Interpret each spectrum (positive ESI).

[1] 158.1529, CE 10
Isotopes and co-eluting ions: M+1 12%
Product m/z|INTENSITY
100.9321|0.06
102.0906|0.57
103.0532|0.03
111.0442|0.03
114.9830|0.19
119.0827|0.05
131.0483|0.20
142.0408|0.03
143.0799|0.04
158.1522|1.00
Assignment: Ion formula probably C9H20NO+. A better scan would help confirm this. RT = 1030 s.
Annotated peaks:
- 102.0906 = C5H12NO+
- 158.1522 = precursor

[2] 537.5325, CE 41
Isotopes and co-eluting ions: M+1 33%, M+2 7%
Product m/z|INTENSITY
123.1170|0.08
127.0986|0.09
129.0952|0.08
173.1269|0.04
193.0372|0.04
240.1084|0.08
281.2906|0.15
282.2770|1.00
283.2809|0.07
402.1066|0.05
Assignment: [M+H]+ of C34H68N2O2; a weak lead is N-[2-(hexadecanoylamino)ethyl]hexadecanamide, CCCCCCCCCCCCCCCC(=O)NCCNC(=O)CCCCCCCCCCCCCCC or something close to it. Likely class: Fatty Acyls. A better scan would help confirm this. RT = 1009 s.
Candidates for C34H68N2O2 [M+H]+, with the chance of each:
- N-[2-(hexadecanoylamino)ethyl]hexadecanamide, CCCCCCCCCCCCCCCC(=O)NCCNC(=O)CCCCCCCCCCCCCCC: 0.62
- other: 0.38
Annotated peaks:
- 123.1170 = C9H15+
- 173.1269 = C8H17N2O2+
- 282.2770 = C18H36NO+

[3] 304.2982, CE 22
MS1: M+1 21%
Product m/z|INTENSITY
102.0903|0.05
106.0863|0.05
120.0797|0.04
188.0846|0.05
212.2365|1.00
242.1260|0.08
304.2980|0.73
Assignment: [M]+ of C21H38N; a weak lead is Benzododecinium, CCCCCCCCCCCC[N+](C)(C)Cc1ccccc1 or something close to it. Likely class: Benzene and substituted derivatives. RT = 1008 s.
Candidates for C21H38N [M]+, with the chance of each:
- Benzododecinium, CCCCCCCCCCCC[N+](C)(C)Cc1ccccc1: 0.43
- benzyl-decyl-diethylazanium, CCCCCCCCCC[N+](CC)(CC)Cc1ccccc1: 0.04
- other: 0.53
Annotated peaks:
- 120.0797 = C8H10N+
- 212.2365 = C14H30N+
- 304.2980 = precursor

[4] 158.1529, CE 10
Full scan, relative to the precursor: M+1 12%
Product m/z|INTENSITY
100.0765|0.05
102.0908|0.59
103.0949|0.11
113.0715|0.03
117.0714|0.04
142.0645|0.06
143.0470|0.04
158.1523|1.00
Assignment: Ion formula probably C9H20NO+. RT = 1002 s.
Annotated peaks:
- 102.0908 = C5H12NO+
- 158.1523 = precursor

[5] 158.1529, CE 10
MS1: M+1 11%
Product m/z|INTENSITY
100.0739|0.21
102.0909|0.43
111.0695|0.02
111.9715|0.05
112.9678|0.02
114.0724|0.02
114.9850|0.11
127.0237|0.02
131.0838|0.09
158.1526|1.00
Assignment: Ion formula probably C9H20NO+. RT = 1023 s

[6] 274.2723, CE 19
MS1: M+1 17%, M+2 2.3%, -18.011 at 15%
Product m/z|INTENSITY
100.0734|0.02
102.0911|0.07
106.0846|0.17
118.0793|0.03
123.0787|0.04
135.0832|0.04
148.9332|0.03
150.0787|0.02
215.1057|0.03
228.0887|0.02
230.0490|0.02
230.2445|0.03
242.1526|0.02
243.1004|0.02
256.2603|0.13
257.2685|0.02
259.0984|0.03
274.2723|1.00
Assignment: Composition C16H36NO2+; not identified further. A better scan would help confirm this. RT = 1019 s

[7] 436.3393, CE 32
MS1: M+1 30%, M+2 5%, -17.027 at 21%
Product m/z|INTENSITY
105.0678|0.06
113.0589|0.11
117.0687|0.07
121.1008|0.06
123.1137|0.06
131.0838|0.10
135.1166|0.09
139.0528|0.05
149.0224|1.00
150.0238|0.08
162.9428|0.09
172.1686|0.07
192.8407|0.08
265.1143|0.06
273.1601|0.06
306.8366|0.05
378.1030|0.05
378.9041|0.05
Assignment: Ion formula probably C26H46NO4+. Likely class: Benzene and substituted derivatives. RT = 1008 s.
Annotated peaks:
- 113.0589 = C6H9O2+
- 117.0687 = C9H9+
- 121.1008 = C9H13+
- 131.0838 = C10H11+
- 135.1166 = C10H15+
- 139.0528 = C11H7+
- 149.0224 = C8H5O3+
- 172.1686 = C10H22NO+

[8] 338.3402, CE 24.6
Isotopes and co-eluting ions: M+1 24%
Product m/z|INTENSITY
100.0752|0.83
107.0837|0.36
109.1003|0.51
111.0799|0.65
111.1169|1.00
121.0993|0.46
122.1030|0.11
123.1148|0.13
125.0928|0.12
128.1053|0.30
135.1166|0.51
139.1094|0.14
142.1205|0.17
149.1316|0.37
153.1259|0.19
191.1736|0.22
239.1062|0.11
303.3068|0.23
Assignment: Composition C22H44NO+; not identified further. A better scan would help confirm this. RT = 1007 s.
Annotated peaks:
- 100.0752 = C5H10NO+
- 109.1003 = C8H13+
- 111.0799 = C7H11O+
- 111.1169 = C8H15+
- 128.1053 = C7H14NO+
- 135.1166 = C10H15+
- 149.1316 = C11H17+
- 153.1259 = C10H17O+

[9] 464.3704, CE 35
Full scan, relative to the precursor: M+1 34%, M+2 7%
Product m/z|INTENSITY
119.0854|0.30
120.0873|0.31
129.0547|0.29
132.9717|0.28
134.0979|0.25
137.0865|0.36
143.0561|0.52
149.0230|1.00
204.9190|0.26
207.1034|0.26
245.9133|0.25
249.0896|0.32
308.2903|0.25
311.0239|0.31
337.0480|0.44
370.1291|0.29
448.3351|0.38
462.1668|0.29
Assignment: Ion formula probably C28H50NO4+. Much of the strong signal is not assigned to this ion. RT = 1010 s

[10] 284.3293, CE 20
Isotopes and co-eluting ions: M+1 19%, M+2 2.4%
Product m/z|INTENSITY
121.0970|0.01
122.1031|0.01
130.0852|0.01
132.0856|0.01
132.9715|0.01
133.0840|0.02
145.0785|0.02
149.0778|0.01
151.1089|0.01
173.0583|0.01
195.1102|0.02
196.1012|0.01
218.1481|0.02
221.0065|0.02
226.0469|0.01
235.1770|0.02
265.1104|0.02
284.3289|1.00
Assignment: Not annotated. RT = 1022 s

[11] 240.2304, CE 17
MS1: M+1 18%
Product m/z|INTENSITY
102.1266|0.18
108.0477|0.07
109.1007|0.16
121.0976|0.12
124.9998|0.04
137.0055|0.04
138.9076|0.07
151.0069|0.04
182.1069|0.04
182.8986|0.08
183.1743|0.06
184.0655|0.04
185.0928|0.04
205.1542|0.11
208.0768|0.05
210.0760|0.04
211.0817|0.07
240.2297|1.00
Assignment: Composition C15H30NO+; not identified further. Possibly formed in the source. RT = 1024 s

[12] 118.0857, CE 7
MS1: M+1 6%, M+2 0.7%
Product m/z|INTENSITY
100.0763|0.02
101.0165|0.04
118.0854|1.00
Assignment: Ion formula probably C5H12NO2+. RT = 1121 s

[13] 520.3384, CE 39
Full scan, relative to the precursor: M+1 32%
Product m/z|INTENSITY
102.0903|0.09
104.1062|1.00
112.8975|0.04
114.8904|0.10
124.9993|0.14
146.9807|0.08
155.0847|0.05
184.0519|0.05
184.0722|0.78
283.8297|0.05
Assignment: C26H51NO7P+; most likely C26H50NO7P as [M+H]+. No structure assigned. Likely class: Glycerophospholipids. RT = 1030 s.
Annotated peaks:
- 102.0903 = C5H12NO+
- 104.1062 = C5H14NO+
- 124.9993 = C2H6O4P+
- 155.0847 = C12H11+
- 184.0722 = C5H15NO4P+

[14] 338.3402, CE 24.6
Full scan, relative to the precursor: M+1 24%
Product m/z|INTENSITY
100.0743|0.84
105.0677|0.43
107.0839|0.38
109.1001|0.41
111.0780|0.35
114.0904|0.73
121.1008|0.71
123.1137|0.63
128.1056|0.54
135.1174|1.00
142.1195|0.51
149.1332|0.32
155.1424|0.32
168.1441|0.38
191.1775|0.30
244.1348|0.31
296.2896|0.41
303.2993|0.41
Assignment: Fragments with one fitting formula: 155.1424 C10H19O+, 121.1008 C9H13+, 114.0904 C6H12NO+, 109.1001 C8H13+. RT = 1016 s

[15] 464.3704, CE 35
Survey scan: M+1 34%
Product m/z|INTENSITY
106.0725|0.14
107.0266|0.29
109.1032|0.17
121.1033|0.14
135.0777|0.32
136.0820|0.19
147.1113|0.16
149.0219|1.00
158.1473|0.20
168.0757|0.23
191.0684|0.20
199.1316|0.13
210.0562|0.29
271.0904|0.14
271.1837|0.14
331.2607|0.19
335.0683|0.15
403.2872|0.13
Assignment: Ion formula probably C28H50NO4+. Much of the strong signal is not assigned to this ion. RT = 1000 s

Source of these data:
Sample origin: Homo sapiens
Instrument: Agilent 6550 QTOF
Run details: method: RPLC positive mode; material: follicular fluid; clinical group: unexplained infertility; sample source: Follicular fluid; fertility status: UI
Title: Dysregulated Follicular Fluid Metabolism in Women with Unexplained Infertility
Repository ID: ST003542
